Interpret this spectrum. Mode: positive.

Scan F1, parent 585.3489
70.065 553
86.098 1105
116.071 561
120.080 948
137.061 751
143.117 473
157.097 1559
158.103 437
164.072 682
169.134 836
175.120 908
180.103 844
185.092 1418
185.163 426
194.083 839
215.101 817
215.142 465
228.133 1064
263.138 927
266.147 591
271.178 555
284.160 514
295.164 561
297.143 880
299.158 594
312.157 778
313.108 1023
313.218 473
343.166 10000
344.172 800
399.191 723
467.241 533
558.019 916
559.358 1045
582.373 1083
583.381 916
Small ions: 169.134 C9H17N2O+, 157.097 C7H13N2O2+, 120.080 C8H10N+, 116.071 C5H10NO2+, 70.065 C4H8N+. Retention 4.2 min.

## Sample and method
Species: Mus musculus
Instrument: maXis
Preparation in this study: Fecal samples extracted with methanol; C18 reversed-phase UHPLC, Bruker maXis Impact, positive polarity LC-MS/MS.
Extract: methanol
Method: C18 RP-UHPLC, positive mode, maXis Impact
Material: feces
Study: SEED Mouse Fecal
